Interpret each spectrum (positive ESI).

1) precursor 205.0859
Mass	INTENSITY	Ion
149.0233	1.00	C8H5O3+
163.9678	0.11
205.0850	0.07	C12H13O3+ (precursor)
121.0286	0.06	C7H5O2+
122.9418	0.04
169.9652	0.04
186.9943	0.04
188.0698	0.04
127.9556	0.03
187.9965	0.03
146.0614	0.02
65.0411	0.02
170.9681	0.02
93.0347	0.02
119.9775	0.02
78.9526	0.01
57.0724	0.01
118.0674	0.01
Assignment: [M+H-H2O]+ of C12H14O4; probably Monobutyl phthalate, CCCCOC(=O)c1ccccc1C(=O)O or a near isomer. Likely class: Benzene and substituted derivatives. (p = 0.83). It comes off at 724 s.
Chance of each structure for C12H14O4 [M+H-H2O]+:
- Monobutyl phthalate, CCCCOC(=O)c1ccccc1C(=O)O (0.40)
- something else (0.60)

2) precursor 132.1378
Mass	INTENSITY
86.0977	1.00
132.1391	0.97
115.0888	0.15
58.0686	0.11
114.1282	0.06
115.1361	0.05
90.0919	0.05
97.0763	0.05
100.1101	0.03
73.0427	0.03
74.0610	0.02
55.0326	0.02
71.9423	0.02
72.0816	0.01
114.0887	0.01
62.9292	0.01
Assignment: Tentative composition C7H18NO+. This spectrum alone may not be enough to confirm it. It comes off at 405 s.

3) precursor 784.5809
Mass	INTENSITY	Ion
784.5829	1.00	C42H84NNaO8P+ (precursor)
725.5100	0.18	C39H75NaO8P+
601.5169	0.10
579.5347	0.05
146.9816	0.02	C2H5NaO4P+
782.0815	0.01
455.2556	0.01
Assignment: Tentative composition C42H84NNaO8P+. Likely class: Glycerophospholipids. (p = 0.63). It comes off at 429 s.

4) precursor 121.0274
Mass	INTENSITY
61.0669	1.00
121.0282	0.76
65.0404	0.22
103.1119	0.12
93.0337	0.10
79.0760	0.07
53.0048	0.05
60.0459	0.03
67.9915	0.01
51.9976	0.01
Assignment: Ion C7H5O2+, likely [M+H]+ of C7H4O2; structure open. Some main peaks are unassigned, so the spectrum may be mixed. It comes off at 719 s.

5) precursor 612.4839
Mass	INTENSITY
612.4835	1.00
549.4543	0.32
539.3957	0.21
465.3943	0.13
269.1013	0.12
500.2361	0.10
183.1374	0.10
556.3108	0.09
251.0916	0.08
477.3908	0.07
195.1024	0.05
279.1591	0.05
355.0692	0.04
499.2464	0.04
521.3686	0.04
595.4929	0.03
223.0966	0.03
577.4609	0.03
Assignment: Formula candidates: C35H66NO7+ 0.59. Assuming C35H66NO7+: fragments: 549.4543 C34H61O5+, 539.3957 C31H55O7+, 477.3908 C30H53O4+, 465.3943 C29H53O4+, 279.1591 C16H23O4+, 269.1013 C13H17O6+, 251.0916 C13H15O5+, 223.0966 C12H15O4+, 195.1024 C11H15O3+, 183.1374 C11H19O2+. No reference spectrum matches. It comes off at 386 s.

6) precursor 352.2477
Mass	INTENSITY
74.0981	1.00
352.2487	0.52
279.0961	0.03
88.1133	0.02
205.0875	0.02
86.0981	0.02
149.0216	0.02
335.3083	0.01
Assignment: The ion is C20H34NO4+. This scan alone may not settle the call. It comes off at 722 s.

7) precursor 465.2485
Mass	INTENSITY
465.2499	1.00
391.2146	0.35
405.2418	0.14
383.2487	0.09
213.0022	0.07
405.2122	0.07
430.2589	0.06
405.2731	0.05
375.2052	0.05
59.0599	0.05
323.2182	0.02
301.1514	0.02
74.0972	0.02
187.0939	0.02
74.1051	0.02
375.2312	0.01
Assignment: By mass alone: 74.0972 C4H12N+, 59.0599 C2H7N2+. Formula: undetermined. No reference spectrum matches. It comes off at 192 s.

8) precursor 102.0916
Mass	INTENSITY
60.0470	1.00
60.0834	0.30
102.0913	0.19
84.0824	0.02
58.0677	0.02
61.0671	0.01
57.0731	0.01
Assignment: Tentative composition C5H12NO+. Some main peaks are unassigned, so the spectrum may be mixed. It comes off at 351 s.

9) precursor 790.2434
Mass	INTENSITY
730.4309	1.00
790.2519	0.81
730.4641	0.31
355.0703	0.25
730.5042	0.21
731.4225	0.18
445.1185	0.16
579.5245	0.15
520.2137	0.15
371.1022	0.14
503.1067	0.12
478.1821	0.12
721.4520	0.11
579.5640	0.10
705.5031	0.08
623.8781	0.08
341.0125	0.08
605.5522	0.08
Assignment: Reads as siloxane background ion. This scan alone may not settle the call. (p = 0.91). It comes off at 399 s.

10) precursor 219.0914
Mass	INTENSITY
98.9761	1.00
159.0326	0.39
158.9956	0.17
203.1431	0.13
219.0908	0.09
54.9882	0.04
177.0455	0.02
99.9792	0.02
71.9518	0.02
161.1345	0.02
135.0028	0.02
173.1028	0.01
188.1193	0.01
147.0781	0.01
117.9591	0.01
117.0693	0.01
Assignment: Reads as metal adduct ion. (p = 0.71). It comes off at 300 s.

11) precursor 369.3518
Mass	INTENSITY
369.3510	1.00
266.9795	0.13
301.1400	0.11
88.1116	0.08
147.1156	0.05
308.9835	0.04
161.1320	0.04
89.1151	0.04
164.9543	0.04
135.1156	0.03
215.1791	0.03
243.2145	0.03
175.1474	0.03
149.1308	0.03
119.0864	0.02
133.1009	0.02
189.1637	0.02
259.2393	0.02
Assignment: The ion is C27H45+. It comes off at 686 s.

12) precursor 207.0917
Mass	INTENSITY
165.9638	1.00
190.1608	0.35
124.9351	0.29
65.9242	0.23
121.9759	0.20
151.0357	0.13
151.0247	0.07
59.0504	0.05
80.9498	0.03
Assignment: Reads as inorganic or metal-containing ion. (p = 0.80). It comes off at 470 s.

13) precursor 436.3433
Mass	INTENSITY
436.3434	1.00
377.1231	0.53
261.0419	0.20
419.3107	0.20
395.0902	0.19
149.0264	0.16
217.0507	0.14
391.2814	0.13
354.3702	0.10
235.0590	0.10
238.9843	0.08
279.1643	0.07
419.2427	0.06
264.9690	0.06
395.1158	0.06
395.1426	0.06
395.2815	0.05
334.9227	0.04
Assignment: Tentative composition C26H46NO4+. It comes off at 447 s.

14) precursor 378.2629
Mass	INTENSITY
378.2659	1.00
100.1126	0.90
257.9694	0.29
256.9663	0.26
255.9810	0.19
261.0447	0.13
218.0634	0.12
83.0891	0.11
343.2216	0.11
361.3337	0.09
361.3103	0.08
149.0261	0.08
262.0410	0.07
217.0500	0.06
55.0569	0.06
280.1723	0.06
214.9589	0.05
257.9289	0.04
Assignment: Tentative composition C22H36NO4+. It comes off at 240 s.

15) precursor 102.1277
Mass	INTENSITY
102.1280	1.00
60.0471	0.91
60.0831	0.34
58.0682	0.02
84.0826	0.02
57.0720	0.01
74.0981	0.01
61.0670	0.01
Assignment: Tentative composition C6H16N+. It comes off at 387 s.

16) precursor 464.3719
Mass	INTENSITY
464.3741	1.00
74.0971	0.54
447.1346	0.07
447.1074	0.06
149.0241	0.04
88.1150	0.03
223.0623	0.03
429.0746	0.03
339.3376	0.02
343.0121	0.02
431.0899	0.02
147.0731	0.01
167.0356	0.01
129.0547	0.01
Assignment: By mass alone: 74.0971 C4H12N+. Formula candidates: C28H50NO4+ 0.20. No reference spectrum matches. It comes off at 604 s.

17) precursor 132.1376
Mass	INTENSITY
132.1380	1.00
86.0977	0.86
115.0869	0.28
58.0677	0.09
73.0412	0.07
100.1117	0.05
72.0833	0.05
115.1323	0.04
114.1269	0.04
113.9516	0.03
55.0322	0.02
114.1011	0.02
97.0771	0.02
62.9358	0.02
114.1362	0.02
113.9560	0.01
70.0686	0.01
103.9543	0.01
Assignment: Tentative composition C7H18NO+. This spectrum alone may not be enough to confirm it. It comes off at 176 s.

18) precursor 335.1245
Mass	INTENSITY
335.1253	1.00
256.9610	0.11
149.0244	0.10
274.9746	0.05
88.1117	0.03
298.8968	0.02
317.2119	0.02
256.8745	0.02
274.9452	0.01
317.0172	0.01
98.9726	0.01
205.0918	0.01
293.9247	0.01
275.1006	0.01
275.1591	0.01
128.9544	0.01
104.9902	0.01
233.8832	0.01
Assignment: Tentative composition C19H20NaO4+. Another ion of the same compound would help confirm this. It comes off at 641 s.

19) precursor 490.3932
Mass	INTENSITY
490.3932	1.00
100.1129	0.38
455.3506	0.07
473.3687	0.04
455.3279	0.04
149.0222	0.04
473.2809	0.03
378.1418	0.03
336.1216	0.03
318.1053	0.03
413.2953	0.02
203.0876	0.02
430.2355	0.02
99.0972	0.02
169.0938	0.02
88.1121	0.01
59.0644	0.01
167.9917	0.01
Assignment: By mass alone: 100.1129 C6H14N+. Formula candidates: C27H56NO4S+ 0.12. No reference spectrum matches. It comes off at 398 s.

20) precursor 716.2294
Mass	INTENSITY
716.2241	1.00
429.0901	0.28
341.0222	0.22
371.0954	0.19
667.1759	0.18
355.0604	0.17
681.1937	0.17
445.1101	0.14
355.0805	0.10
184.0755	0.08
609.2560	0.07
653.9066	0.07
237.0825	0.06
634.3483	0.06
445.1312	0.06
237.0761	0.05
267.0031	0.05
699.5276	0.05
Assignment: Reads as siloxane background ion. This scan alone may not settle the call. (p = 0.93). It comes off at 360 s.

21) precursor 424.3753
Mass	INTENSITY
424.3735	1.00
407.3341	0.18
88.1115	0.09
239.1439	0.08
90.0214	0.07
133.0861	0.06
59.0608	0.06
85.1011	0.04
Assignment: By mass alone: 133.0861 C6H13O3+, 88.1115 C5H14N+, 85.1011 C6H13+, 59.0608 C2H7N2+. Commonly read as 133.0861 (polyethylene glycol unit), though other structures fit. Formula: undetermined. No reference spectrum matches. It comes off at 342 s.

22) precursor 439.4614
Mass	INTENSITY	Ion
88.1131	1.00	C5H14N+
439.4604	0.94	C28H59N2O+ (precursor)
352.3598	0.32
379.1292	0.15
398.3003	0.14
422.3531	0.05
378.1301	0.05
379.2842	0.03
286.1670	0.02
59.0616	0.02
Assignment: Tentative composition C28H59N2O+. (p = 0.70). It comes off at 314 s.

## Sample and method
Material: lipid standards
Method: reversed-phase LC-MS QTOF positive mode
Run type: standard
Study: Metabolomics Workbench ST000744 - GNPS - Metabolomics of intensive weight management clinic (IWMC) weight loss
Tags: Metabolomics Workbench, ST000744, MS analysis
